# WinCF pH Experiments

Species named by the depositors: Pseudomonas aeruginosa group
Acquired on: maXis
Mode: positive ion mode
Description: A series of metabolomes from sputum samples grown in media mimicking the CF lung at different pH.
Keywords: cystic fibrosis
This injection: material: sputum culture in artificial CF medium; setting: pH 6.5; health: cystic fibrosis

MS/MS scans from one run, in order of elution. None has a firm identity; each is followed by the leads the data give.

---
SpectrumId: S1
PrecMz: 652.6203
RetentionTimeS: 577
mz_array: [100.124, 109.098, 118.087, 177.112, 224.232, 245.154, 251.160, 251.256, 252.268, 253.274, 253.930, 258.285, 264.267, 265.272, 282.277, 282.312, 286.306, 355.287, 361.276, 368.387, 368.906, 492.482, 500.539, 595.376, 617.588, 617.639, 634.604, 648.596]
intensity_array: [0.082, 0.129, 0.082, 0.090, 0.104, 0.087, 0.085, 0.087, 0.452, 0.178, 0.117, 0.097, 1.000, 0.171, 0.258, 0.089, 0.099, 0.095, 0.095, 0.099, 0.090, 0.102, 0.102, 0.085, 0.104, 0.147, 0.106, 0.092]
ann: [null, null, null, null, null, null, null, null, "C17H34N+", null, null, null, "C18H34N+", null, "C18H36NO+", null, null, null, null, "C24H50NO+", null, null, null, null, "C41H77O3+ loss of H2O + NH3", null, null, null]
Assignment: A weak lead: Cer 41:1;O3, C41H81NO4, [M+H]+.

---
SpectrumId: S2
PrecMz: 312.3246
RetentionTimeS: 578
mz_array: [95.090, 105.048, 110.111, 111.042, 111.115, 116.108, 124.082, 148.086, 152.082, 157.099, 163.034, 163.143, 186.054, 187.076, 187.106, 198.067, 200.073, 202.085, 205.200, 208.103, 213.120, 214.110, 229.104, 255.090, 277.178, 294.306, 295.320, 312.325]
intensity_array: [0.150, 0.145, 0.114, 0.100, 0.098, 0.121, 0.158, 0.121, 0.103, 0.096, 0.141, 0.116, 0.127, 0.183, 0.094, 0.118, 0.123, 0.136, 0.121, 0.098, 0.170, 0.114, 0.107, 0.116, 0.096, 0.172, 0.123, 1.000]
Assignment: Tentative composition C20H42NO+. A better scan would help confirm this. Much of the strong signal is not assigned to this ion.

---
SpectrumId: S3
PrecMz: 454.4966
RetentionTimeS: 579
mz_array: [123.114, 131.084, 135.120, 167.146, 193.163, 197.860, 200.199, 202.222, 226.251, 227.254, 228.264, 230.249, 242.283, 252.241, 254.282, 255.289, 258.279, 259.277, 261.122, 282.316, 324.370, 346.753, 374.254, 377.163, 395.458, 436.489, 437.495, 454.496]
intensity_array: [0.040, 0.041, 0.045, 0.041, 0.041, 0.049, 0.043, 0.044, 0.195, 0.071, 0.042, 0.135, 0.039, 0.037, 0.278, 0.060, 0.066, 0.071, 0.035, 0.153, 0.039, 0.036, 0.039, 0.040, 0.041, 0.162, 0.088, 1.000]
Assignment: Tentative composition C30H64NO+.

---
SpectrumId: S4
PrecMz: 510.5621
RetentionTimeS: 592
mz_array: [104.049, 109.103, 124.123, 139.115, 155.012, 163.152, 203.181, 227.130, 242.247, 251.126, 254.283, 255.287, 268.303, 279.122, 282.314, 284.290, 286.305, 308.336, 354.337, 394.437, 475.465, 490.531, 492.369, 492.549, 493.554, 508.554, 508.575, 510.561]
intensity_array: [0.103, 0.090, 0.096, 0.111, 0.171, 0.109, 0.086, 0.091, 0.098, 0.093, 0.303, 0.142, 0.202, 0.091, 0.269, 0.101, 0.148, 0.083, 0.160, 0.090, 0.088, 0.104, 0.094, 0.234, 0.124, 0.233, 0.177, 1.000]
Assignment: Tentative composition C34H72NO+.

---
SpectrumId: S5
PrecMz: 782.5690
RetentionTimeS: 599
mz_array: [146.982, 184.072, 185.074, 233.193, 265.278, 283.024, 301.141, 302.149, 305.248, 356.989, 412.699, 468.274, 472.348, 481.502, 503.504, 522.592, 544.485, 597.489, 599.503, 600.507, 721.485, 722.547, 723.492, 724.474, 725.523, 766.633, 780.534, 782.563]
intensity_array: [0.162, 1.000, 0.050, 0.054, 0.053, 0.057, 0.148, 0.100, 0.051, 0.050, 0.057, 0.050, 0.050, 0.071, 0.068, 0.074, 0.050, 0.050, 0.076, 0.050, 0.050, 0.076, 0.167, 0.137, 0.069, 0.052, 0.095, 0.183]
ann: [null, "C5H15NO4P+", null, null, null, null, "C11H26O7P+", null, "C20H33O2+", null, null, "C21H43NO8P+", null, null, null, null, "C32H67NO3P+", "C39H65O4+ loss of C5H16NO4P", "C39H67O4+ loss of C5H14NO4P", "C35H71NO4P+ loss of C9H10O4", null, "C42H77NO6P+ loss of C2H4O2", "C41H72O8P+ loss of C3H9N", null, null, null, null, "C44H81NO8P+ precursor"]
Assignment: Probably PC 36:4, C44H80NO8P, as [M+H]+.

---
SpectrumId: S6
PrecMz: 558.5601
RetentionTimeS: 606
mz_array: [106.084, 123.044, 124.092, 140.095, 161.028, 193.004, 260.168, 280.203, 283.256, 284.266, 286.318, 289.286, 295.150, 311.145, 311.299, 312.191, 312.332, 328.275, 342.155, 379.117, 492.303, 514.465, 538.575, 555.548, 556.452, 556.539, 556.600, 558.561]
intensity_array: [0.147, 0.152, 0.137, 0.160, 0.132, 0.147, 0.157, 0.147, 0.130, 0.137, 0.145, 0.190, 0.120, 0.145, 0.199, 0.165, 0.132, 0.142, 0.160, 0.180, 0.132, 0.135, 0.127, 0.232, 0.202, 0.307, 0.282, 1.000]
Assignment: Tentative composition C36H73NNaO+. Another ion of the same compound would help confirm this. Much of the strong signal is not assigned to this ion.

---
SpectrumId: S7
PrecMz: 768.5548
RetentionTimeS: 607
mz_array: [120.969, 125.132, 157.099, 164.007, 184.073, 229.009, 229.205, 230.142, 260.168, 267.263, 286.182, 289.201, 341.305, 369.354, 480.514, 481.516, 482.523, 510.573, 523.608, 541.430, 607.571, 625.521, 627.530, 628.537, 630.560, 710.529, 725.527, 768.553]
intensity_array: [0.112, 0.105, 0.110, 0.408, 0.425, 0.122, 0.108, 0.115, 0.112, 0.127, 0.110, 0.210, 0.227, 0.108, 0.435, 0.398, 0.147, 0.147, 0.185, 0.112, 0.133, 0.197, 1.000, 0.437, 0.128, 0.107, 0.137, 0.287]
ann: ["C2H2O4P+", "C9H17+", null, null, "C5H15NO4P+", "C5H10O8P+", null, null, null, null, "C18H24NO2+", "C15H29O5+", "C21H41O3+", null, "C32H66NO+", null, null, null, null, null, "C42H73NO+•", "C41H69O4+ loss of C2H10NO4P", "C41H71O4+ loss of C2H8NO4P", null, null, null, null, "C43H79NO8P+ precursor"]
Assignment: Tentative composition C43H79NO8P+. Class: Glycerophospholipids.

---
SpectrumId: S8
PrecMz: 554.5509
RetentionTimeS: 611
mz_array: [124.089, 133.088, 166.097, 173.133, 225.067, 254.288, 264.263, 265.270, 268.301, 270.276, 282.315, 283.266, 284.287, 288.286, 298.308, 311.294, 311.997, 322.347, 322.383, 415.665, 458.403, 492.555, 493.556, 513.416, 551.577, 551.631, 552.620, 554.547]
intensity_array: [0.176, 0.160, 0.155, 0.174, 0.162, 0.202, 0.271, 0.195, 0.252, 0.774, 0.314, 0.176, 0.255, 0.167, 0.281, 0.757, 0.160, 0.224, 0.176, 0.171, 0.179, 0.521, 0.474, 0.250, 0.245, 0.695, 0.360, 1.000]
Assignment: Tentative composition C35H72NO3+. A better scan would help confirm this. Much of the strong signal is not assigned to this ion.

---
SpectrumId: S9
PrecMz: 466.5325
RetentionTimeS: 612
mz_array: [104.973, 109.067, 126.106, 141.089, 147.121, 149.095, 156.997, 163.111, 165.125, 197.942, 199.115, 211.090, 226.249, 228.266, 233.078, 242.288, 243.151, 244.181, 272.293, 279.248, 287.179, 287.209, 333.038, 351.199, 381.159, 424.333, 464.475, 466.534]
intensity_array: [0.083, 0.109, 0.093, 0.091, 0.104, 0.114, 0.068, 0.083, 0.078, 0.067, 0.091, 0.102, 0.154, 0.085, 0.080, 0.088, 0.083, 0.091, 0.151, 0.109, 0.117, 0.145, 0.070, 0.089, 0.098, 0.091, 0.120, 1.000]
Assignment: Tentative composition C32H68N+. A better scan would help confirm this. Much of the strong signal is not assigned to this ion.

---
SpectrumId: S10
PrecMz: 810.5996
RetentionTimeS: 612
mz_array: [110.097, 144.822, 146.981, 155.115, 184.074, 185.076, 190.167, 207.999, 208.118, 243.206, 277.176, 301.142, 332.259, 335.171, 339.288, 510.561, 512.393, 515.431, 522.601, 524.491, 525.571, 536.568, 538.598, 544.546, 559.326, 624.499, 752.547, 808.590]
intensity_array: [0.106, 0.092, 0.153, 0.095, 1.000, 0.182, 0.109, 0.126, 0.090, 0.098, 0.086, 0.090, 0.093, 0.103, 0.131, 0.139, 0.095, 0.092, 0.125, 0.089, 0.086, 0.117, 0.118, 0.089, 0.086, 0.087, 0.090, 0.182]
ann: ["C7H12N+", null, null, null, "C5H15NO4P+", null, null, null, "C8H18NO5+", null, null, null, "C21H34NO2+", null, "C21H39O3+", "C34H72NO+", null, null, null, null, null, null, null, "C37H70NO+", null, "C33H71NO7P+ loss of C13H14O", null, null]
Assignment: Probably PC 38:4, C46H84NO8P, as [M+H]+.

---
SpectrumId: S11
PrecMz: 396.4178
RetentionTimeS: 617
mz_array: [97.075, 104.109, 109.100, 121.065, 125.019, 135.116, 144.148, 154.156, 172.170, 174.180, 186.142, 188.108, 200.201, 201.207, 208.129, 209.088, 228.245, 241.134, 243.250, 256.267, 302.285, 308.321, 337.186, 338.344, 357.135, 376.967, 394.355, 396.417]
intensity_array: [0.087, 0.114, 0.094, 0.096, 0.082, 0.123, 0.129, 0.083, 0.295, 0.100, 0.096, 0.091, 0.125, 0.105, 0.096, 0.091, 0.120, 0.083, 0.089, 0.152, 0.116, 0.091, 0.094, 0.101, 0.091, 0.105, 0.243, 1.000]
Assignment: Tentative composition C26H54NO+. A better scan would help confirm this.

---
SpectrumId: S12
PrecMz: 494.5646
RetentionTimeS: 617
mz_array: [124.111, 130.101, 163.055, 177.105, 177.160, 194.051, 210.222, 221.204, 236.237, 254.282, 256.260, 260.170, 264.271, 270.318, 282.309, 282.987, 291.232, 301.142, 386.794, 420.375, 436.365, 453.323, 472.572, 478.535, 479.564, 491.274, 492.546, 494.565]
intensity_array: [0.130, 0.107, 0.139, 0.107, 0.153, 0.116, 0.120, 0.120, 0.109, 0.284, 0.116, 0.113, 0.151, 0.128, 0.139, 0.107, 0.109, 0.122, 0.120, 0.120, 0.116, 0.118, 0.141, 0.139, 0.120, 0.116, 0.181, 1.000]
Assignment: Tentative composition C34H72N+. A better scan would help confirm this. Much of the strong signal is not assigned to this ion.

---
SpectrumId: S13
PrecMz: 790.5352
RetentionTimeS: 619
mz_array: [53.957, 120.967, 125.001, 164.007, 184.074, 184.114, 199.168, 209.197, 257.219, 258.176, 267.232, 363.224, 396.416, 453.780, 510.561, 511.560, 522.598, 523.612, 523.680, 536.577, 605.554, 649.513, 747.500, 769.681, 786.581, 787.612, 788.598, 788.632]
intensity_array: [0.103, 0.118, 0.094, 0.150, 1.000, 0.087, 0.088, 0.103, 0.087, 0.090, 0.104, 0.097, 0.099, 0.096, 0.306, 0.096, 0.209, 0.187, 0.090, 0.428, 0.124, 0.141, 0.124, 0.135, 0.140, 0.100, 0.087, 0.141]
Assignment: Tentative composition C45H77NO8P+.

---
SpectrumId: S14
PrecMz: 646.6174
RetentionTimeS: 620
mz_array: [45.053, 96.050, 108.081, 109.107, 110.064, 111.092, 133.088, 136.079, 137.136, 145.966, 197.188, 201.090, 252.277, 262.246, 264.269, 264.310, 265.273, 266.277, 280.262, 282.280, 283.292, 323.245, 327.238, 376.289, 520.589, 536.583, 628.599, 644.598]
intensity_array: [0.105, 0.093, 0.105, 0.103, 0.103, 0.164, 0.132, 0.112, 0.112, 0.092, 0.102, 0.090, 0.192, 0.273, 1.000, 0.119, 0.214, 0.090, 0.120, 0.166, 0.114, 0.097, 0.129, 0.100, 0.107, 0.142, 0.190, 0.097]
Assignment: Tentative composition C42H80NO3+. A better scan would help confirm this.

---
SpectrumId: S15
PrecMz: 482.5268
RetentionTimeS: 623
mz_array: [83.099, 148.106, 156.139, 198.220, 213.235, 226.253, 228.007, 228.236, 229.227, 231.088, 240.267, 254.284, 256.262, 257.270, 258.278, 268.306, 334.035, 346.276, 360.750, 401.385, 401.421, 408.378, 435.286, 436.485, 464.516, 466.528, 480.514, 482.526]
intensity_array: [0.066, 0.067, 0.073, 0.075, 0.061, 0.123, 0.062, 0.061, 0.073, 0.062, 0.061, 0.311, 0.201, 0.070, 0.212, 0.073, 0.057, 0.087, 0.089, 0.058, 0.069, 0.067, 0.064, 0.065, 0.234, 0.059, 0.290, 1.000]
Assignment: Tentative composition C32H68NO+. A better scan would help confirm this.

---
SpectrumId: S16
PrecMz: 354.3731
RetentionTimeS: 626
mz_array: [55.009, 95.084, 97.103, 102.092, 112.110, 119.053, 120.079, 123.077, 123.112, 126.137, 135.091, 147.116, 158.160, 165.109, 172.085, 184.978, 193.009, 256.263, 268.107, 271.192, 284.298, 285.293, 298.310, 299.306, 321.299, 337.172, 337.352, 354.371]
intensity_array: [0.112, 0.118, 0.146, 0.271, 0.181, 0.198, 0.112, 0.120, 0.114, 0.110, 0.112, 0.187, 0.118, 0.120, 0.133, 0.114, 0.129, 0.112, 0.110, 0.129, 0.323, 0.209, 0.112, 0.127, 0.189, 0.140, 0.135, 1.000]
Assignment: The ion is C23H48NO+. A better scan would help confirm this. Much of the strong signal is not assigned to this ion.

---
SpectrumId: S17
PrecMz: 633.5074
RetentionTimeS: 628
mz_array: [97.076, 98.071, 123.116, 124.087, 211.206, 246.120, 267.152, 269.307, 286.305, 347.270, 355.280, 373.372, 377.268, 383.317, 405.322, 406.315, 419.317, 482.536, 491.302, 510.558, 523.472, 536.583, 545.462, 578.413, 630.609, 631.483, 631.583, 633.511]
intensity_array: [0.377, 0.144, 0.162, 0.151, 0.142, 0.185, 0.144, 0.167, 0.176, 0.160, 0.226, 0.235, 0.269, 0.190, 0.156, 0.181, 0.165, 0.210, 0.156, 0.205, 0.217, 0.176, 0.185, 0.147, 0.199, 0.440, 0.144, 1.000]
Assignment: Tentative composition C37H70NaO6+.

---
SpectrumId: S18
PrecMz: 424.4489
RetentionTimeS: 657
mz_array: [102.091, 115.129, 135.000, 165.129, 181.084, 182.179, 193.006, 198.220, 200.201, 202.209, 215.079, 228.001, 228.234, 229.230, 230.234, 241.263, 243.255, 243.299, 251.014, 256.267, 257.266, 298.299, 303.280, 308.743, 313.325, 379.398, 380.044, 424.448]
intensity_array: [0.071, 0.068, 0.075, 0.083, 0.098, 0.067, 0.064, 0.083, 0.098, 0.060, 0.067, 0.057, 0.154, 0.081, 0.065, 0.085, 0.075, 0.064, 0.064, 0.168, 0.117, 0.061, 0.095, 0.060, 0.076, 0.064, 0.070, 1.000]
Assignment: Tentative composition C28H58NO+. A better scan would help confirm this.

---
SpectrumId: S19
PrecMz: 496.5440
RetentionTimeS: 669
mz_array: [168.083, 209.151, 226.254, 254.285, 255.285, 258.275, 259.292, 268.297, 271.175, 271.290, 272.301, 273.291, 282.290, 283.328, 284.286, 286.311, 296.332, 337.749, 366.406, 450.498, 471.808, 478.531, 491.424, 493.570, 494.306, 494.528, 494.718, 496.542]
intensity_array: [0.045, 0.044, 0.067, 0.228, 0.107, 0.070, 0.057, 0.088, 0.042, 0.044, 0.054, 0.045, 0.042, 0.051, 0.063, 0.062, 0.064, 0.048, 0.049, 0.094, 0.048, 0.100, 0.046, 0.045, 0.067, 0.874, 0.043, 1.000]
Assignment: Tentative composition C33H70NO+.
